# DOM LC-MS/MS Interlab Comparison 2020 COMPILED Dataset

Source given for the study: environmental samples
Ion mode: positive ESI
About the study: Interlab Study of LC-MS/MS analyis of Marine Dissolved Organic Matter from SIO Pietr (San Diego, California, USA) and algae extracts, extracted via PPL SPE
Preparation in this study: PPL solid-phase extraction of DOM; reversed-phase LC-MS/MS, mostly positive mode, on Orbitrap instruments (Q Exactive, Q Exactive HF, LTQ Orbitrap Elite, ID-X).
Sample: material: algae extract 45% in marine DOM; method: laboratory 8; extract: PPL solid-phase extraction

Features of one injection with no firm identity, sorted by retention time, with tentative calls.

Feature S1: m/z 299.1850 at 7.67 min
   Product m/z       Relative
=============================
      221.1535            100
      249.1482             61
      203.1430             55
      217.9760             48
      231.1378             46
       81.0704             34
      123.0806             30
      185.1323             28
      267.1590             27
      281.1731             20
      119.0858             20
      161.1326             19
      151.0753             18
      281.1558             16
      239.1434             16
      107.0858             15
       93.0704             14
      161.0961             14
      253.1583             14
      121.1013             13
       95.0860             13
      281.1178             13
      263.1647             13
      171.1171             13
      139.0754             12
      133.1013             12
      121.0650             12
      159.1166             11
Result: Ion C16H27O5+, likely [M+H]+ of C16H26O5; structure open.
Annotated peaks: 81.0704 C6H9+; 93.0704 C7H9+; 95.0860 C7H11+; 107.0858 C8H11+ (loss of C8H16O5); 119.0858 C9H11+ (loss of C7H16O5); 121.0650 C8H9O+ (loss of C8H18O4); 121.1013 C9H13+ (loss of C7H14O5); 123.0806 C8H11O+ (loss of C8H16O4); 133.1013 C10H13+ (loss of C6H14O5); 139.0754 C8H11O2+ (loss of C8H16O3); 151.0753 C9H11O2+ (loss of C7H16O3); 159.1166 C12H15+ (loss of C4H12O5); 161.0961 C11H13O+ (loss of C5H14O4); 161.1326 C12H17+ (loss of C4H10O5); 171.1171 C13H15+ (loss of C3H12O5); 185.1323 C14H17+ (loss of C2H10O5); 203.1430 C14H19O+ (loss of C2H8O4); 221.1535 C14H21O2+ (loss of C2H6O3); 231.1378 C15H19O2+ (loss of CH8O3); 249.1482 C15H21O3+ (loss of CH6O2); 263.1647 C16H23O3+ (loss of 2 H2O); 267.1590 C15H23O4+ (loss of CH4O)

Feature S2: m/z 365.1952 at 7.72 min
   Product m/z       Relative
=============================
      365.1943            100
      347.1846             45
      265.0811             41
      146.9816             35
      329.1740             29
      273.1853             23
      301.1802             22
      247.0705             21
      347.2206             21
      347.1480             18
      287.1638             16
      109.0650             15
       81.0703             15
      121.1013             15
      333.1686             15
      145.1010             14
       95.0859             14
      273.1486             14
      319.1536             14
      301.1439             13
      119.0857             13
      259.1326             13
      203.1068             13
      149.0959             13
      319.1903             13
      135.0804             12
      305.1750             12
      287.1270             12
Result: Mass differences fit H2O to 347.1846, 2 H2O to 329.1740, C2H6O to 319.1536, CH2O2 + H2O to 301.1802. By mass alone: 145.1010 C11H13+, 121.1013 C9H13+, 119.0857 C9H11+, 109.0650 C7H9O+, 95.0859 C7H11+, 81.0703 C6H9+.

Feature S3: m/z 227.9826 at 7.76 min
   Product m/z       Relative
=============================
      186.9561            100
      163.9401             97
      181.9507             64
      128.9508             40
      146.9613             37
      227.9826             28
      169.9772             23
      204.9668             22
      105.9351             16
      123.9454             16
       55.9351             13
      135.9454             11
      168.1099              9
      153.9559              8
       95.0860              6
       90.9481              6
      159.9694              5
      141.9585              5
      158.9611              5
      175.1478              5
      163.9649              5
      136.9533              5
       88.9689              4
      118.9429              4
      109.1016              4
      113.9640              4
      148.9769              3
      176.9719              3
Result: Likely inorganic or metal-containing ion.

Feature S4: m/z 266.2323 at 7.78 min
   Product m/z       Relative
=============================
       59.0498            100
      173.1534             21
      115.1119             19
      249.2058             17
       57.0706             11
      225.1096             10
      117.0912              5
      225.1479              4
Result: Tentatively Tri(propylene glycol) butyl ether, CCCCOCC(C)OCC(C)OCC(C)O or a related isomer (C13H28O4, [M+NH4]+). Likely class: Organooxygen compounds.
Ranked candidates for C13H28O4 [M+NH4]+: Tri(propylene glycol) butyl ether, CCCCOCC(C)OCC(C)OCC(C)O 37%; 3-[3-(3-butoxypropoxy)propoxy]propan-1-ol, CCCCOCCCOCCCOCCCO 14%; other 49%
Annotated peaks: 57.0706 C4H9+; 59.0498 C3H7O+; 115.1119 C7H15O+ (loss of C6H17NO3); 117.0912 C6H13O2+ (loss of C7H19NO2); 173.1534 C10H21O2+ (loss of C3H11NO2); 249.2058 C13H29O4+ (loss of NH3)

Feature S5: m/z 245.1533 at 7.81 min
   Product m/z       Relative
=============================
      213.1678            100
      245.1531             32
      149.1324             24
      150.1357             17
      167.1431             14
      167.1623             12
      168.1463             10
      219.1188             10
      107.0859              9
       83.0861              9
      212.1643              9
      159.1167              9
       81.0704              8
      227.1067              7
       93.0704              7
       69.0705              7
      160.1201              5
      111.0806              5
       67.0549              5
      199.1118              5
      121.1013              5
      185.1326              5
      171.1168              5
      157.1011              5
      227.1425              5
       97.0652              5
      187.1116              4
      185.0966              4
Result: Best ion formula, uncertain: C16H21O2+. Much of the strong signal is not assigned to this ion.

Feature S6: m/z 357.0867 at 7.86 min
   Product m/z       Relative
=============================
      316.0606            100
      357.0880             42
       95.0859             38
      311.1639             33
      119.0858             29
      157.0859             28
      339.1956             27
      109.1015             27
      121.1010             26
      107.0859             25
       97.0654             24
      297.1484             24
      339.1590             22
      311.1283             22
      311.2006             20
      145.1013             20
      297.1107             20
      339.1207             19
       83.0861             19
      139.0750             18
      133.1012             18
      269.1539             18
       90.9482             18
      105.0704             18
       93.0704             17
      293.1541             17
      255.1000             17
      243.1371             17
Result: By mass alone: 145.1013 C11H13+, 133.1012 C10H13+, 121.1010 C9H13+, 119.0858 C9H11+, 109.1015 C8H13+, 107.0859 C8H11+, 105.0704 C8H9+, 97.0654 C6H9O+, 95.0859 C7H11+, 93.0704 C7H9+, 83.0861 C6H11+.

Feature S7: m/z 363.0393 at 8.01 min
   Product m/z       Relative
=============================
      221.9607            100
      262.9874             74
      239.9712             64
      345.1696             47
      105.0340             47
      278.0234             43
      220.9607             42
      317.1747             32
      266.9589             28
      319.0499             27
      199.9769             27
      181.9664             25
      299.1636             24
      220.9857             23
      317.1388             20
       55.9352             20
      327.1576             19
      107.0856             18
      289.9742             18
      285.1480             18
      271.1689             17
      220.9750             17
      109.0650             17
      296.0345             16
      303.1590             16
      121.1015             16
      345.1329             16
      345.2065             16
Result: Mass differences fit CO2 to 319.0499. By mass alone: 121.1015 C9H13+, 109.0650 C7H9O+, 107.0856 C8H11+.

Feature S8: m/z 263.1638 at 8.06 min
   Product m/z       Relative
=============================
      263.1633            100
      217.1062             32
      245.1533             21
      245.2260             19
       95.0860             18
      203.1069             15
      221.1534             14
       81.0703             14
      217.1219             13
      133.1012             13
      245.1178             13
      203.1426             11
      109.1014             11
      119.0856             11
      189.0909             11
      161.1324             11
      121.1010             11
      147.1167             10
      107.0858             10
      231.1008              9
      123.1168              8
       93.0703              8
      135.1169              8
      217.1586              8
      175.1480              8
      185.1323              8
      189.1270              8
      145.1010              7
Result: The ion is C16H23O3+.
Ranked candidates for C16H24O4 [M+H-H2O]+: CC1CCCC=CC2CC(O)CC2C(O)C=CC(=O)O1 30%; other 70%
Annotated peaks: 81.0703 C6H9+ (loss of C10H14O3); 93.0703 C7H9+ (loss of C9H14O3); 95.0860 C7H11+ (loss of C9H12O3); 107.0858 C8H11+ (loss of C8H12O3); 109.1014 C8H13+ (loss of C8H10O3); 119.0856 C9H11+ (loss of C7H12O3); 121.1010 C9H13+ (loss of C7H10O3); 123.1168 C9H15+ (loss of C7H8O3); 133.1012 C10H13+ (loss of C6H10O3); 135.1169 C10H15+ (loss of C6H8O3); 145.1010 C11H13+ (loss of C5H10O3); 147.1167 C11H15+ (loss of C5H8O3); 161.1324 C12H17+ (loss of C4H6O3); 175.1480 C13H19+ (loss of C3H4O3); 185.1323 C14H17+ (loss of C2H6O3); 189.0909 C12H13O2+ (loss of C4H10O); 189.1270 C13H17O+ (loss of C3H6O2); 203.1069 C13H15O2+ (loss of C3H8O); 203.1426 C14H19O+ (loss of C2H4O2); 217.1219 C14H17O2+ (loss of C2H6O); 217.1586 C15H21O+ (loss of CH2O2); 221.1534 C14H21O2+ (loss of C2H2O); 245.1533 C16H21O2+ (loss of H2O); 263.1633 C16H23O3+ precursor
